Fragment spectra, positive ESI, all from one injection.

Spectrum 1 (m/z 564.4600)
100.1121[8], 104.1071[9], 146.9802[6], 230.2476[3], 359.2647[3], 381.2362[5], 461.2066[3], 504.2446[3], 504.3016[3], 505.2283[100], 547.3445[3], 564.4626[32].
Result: By mass alone: 104.1071 C5H14NO+, 100.1121 C6H14N+. Retention 0.9 min.

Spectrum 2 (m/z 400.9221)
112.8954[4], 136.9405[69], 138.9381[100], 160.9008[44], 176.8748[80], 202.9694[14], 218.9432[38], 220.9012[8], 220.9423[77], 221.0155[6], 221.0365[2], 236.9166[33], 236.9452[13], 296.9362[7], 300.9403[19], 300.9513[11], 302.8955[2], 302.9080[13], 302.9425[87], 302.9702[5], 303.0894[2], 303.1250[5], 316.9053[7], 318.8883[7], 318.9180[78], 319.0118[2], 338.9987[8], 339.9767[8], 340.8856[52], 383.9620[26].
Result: Likely inorganic or metal-containing ion. Retention 0.4 min.

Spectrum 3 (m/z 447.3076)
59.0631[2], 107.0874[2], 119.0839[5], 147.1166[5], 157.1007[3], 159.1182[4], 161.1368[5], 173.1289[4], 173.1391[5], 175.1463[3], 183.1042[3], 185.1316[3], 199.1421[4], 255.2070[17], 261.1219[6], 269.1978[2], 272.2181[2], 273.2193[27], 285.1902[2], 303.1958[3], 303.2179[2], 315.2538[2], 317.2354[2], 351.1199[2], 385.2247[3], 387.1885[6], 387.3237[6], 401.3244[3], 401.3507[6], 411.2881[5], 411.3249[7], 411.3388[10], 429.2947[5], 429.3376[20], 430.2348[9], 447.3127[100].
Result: Best ion formula, uncertain: C27H43O5+. Retention 0.7 min.

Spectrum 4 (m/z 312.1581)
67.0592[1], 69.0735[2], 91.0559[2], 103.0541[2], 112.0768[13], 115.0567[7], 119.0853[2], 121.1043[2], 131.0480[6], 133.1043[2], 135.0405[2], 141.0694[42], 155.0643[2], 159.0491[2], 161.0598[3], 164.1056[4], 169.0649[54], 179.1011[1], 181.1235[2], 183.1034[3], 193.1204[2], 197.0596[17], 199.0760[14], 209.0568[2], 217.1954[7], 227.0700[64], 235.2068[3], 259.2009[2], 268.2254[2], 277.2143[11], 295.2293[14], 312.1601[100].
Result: [M+H]+ of C19H21NO3; best candidate, uncertain: Piperettine, O=C(C=CC=CC=Cc1ccc2c(c1)OCO2)N1CCCCC1. Class: Benzodioxoles. Retention 0.8 min.
Peaks: m/z 312.1601 C19H22NO3+ (precursor) | m/z 227.0700 C14H11O3+ (C5H11N lost) | m/z 199.0760 C13H11O2+ | m/z 197.0596 C13H9O2+ | m/z 169.0649 C12H9O+ | m/z 161.0598 C10H9O2+ | m/z 141.0694 C11H9+ | m/z 112.0768 C6H10NO+
Possible structures for C19H21NO3 [M+H]+ (probability): Piperettine, O=C(C=CC=CC=Cc1ccc2c(c1)OCO2)N1CCCCC1: 68% | none of these: 32%

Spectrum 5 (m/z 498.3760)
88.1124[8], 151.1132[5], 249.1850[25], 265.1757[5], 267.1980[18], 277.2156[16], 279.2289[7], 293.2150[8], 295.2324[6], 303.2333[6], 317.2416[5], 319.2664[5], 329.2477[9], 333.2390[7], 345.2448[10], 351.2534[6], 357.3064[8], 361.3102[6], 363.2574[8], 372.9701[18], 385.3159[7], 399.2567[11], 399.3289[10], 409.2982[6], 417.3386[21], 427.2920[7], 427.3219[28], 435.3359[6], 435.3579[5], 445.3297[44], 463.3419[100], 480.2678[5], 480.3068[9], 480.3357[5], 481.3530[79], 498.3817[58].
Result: Best ion formula, uncertain: C28H52NO6+. Retention 0.7 min.
Peaks: m/z 498.3817 C28H52NO6+ (precursor) | m/z 481.3530 C28H49O6+ (NH3 lost) | m/z 463.3419 C28H47O5+ (H2O + NH3 lost) | m/z 445.3297 C28H45O4+ (2 H2O + NH3 lost) | m/z 427.3219 C28H43O3+ (H9NO3 lost) | m/z 417.3386 C27H45O3+ (CH7NO3 lost) | m/z 361.3102 C24H41O2+ | m/z 351.2534 C21H35O4+ | m/z 277.2156 C18H29O2+ | m/z 267.1980 C19H25N+• | m/z 249.1850 C16H25O2+ | m/z 88.1124 C5H14N+

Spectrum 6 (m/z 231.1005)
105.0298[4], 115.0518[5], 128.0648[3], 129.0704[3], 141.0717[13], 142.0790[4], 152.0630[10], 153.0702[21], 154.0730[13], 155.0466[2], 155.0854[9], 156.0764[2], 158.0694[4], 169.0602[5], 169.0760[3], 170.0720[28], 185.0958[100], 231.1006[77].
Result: Ion C14H15O3+, likely [M+H]+ of C14H14O3; structure open. This spectrum alone may not be enough to confirm it. Retention 0.4 min.
Peaks: m/z 231.1006 C14H15O3+ (precursor) | m/z 185.0958 C13H13O+ (CH2O2 lost) | m/z 170.0720 C12H10O+• | m/z 155.0854 C12H11+ (C2H4O3 lost) | m/z 153.0702 C12H9+ (C2H6O3 lost)

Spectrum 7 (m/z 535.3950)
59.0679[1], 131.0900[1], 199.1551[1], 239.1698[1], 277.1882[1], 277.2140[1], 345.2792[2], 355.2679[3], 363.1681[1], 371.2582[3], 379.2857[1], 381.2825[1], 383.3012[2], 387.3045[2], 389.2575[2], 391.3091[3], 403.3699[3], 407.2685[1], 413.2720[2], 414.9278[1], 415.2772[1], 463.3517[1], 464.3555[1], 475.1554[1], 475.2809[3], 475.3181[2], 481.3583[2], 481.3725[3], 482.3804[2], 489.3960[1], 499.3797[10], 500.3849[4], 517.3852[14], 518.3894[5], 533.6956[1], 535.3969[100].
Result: Best ion formula, uncertain: C30H56NaO6+. Retention 0.9 min.

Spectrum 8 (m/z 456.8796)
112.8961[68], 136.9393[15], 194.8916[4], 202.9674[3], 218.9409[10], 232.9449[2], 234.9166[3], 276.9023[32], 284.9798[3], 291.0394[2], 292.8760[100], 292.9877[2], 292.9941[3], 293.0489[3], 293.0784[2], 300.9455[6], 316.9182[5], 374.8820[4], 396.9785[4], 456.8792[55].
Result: Likely inorganic or metal-containing ion. Retention 0.4 min.

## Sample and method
Sample metadata: run type: pooled QC
Data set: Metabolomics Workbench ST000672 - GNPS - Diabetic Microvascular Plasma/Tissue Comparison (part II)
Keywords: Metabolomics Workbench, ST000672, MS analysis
